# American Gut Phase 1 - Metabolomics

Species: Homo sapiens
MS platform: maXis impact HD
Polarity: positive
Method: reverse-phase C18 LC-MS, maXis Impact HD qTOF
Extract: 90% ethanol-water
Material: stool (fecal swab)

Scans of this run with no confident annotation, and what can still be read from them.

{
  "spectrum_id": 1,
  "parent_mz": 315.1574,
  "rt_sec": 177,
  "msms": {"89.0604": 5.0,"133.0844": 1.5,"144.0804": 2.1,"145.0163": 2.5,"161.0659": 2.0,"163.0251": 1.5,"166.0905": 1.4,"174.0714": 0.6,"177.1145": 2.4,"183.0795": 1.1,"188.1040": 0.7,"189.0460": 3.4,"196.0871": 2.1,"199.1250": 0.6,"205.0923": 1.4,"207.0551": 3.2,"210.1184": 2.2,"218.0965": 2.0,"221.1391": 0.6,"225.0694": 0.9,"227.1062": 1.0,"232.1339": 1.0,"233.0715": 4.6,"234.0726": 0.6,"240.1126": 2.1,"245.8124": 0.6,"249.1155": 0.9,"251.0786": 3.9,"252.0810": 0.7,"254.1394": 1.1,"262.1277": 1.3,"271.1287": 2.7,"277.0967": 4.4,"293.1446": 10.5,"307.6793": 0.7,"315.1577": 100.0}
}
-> Ion formula probably C19H23O4+. This scan alone may not settle the call.

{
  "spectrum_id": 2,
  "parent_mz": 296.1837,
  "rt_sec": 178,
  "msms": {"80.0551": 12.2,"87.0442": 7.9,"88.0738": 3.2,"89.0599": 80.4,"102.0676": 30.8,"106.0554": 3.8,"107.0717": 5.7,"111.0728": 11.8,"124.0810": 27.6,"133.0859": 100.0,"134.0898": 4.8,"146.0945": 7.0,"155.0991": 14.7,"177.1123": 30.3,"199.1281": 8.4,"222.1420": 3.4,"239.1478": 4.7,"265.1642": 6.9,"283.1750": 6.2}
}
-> Fragments with one fitting formula: 89.0599 C4H9O2+, 87.0442 C4H7O2+. Tentative formulas, best first: C16H26NO4+ (48% of fragment height).

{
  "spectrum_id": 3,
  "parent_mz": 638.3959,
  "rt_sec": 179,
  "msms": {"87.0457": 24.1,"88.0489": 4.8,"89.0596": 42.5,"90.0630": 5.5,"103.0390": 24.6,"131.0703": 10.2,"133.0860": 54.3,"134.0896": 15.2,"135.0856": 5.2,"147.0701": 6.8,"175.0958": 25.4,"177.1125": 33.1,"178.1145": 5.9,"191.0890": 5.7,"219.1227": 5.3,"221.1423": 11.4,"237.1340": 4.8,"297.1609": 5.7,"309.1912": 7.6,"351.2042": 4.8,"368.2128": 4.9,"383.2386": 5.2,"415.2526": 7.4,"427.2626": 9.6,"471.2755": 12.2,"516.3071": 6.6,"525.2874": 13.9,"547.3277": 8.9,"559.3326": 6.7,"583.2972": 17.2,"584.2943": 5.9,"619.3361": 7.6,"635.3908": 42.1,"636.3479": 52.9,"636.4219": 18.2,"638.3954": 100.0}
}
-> Ion formula probably C27H60NO15+. This scan alone may not settle the call.

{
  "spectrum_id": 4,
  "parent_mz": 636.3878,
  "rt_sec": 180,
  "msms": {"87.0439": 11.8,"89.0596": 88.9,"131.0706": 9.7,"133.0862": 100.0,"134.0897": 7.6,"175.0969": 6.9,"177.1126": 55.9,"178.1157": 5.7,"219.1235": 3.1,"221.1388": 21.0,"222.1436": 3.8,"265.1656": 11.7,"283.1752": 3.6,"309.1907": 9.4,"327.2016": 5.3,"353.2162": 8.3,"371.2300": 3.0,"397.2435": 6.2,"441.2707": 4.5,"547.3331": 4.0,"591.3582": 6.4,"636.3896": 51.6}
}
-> Fragments with one fitting formula: 131.0706 C6H11O3+, 89.0596 C4H9O2+, 87.0439 C4H7O2+.

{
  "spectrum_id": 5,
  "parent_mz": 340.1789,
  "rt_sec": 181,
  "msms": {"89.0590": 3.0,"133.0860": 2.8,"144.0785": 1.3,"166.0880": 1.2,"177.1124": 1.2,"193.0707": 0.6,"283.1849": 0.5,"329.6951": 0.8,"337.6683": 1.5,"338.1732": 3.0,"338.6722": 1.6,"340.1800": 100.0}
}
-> Fragments with one fitting formula: 89.0590 C4H9O2+.

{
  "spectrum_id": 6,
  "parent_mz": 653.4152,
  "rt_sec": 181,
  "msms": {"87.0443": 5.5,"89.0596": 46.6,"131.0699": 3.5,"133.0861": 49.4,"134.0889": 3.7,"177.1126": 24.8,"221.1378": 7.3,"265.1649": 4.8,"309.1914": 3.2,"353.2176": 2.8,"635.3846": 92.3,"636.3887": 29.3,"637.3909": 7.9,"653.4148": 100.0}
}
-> Fragments with one fitting formula: 89.0596 C4H9O2+, 87.0443 C4H7O2+.

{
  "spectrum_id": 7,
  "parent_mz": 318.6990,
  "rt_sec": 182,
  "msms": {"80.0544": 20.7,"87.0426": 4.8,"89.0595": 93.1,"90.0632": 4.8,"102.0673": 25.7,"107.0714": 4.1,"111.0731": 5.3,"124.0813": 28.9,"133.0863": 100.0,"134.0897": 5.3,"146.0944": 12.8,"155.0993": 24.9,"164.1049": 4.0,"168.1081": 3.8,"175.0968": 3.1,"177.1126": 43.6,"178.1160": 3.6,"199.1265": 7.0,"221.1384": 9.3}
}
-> Fragments with one fitting formula: 89.0595 C4H9O2+.

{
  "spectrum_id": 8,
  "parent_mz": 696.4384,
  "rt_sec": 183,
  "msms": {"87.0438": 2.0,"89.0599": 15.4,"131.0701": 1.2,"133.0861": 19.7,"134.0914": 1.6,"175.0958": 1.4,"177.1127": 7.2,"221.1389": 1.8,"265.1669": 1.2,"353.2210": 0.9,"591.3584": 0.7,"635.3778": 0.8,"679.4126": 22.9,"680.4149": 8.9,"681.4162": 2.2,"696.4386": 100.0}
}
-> Likely HO-PEG15-OH, OCCOCCOCCOCCOCCOCCOCCOCCOCCOCCOCCOCCOCCOCCOCCO (C30H62O16, [M+NH4]+). Confidence 0.76.
Assigned peaks: 696.4386 = precursor; 679.4126 = C30H63O16+ (loss of NH3); 175.0958 = C8H15O4+; 131.0701 = C6H11O3+; 89.0599 = C4H9O2+ from *CCOCCO; 87.0438 = C4H7O2+
Candidates for C30H62O16 [M+NH4]+, with the chance of each: 0.76 HO-PEG15-OH, OCCOCCOCCOCCOCCOCCOCCOCCOCCOCCOCCOCCOCCOCCOCCO; 0.24 none of these

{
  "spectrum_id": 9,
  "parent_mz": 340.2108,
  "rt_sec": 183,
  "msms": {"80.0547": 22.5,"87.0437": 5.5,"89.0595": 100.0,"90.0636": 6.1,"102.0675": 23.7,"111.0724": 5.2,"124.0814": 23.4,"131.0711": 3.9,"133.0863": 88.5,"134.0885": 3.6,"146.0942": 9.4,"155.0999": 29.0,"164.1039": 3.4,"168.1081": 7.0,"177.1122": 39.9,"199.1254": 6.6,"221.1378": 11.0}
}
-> Fragments with one fitting formula: 89.0595 C4H9O2+, 87.0437 C4H7O2+. Tentative formulas, best first: C18H30NO5+ (57% of fragment height).

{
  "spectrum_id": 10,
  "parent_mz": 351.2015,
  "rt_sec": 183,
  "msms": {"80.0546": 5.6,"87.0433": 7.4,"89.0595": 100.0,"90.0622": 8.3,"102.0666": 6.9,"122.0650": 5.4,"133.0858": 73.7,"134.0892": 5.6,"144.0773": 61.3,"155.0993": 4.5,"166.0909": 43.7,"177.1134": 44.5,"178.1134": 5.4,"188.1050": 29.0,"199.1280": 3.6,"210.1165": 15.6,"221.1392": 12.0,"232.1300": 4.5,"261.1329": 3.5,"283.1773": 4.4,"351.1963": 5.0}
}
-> Ion formula probably C16H31O8+. Another ion of the same compound would help confirm this. Confidence 0.71.
Assigned peaks: 89.0595 = C4H9O2+; 87.0433 = C4H7O2+

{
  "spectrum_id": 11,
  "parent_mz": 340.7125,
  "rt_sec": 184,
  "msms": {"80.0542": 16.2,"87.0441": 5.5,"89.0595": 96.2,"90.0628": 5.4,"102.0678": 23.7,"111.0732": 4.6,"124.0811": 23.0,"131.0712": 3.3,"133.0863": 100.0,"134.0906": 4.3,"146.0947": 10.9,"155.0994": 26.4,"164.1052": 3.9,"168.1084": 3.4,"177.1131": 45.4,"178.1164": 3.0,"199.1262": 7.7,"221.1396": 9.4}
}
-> Fragments with one fitting formula: 89.0595 C4H9O2+, 87.0441 C4H7O2+.

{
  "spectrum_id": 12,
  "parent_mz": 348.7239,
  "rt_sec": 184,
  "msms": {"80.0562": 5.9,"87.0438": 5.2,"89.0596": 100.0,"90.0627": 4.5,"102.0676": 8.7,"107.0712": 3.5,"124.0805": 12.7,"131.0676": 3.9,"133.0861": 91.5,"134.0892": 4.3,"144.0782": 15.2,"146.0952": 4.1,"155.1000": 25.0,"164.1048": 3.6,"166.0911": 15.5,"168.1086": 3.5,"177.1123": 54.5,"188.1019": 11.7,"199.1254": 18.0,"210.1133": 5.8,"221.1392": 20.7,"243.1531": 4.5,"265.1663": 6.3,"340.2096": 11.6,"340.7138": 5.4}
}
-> Fragments with one fitting formula: 89.0596 C4H9O2+, 87.0438 C4H7O2+.

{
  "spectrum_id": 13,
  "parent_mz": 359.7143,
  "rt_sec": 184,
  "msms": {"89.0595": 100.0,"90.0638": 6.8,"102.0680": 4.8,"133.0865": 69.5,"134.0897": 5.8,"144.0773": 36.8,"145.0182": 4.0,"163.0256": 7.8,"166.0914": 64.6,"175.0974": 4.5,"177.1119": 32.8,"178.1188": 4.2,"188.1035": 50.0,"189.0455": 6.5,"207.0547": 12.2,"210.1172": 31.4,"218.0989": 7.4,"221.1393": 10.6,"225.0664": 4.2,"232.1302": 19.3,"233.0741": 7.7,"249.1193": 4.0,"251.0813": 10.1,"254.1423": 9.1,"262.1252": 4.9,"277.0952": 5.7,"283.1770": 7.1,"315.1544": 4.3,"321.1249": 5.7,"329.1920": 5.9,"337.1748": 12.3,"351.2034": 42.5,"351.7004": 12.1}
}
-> Fragments with one fitting formula: 89.0595 C4H9O2+.

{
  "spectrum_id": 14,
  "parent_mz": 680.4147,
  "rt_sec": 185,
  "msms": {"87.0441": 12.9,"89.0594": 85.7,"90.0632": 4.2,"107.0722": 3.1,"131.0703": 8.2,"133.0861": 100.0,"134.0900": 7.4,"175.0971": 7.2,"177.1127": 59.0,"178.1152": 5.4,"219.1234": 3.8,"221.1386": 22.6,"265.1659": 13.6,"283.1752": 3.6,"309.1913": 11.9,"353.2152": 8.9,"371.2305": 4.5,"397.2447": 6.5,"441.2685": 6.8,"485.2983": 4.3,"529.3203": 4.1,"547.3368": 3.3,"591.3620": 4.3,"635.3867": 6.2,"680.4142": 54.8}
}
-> Likely HO-PEG15-OH, OCCOCCOCCOCCOCCOCCOCCOCCOCCOCCOCCOCCOCCOCCOCCO (C30H62O16, [M+H]+). What was isolated is the M+1 isotope of that ion. Confidence 0.75.

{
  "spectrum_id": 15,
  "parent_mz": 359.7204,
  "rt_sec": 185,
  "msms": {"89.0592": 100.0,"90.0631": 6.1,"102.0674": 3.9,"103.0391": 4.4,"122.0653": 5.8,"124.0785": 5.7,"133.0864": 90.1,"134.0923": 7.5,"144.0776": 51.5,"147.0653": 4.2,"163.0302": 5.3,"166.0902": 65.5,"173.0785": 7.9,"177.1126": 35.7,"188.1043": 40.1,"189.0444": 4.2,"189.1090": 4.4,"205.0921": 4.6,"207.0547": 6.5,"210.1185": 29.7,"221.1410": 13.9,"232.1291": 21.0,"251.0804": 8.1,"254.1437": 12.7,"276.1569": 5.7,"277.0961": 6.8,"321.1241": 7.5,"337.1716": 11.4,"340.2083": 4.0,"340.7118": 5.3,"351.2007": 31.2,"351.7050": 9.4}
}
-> Fragments with one fitting formula: 89.0592 C4H9O2+.
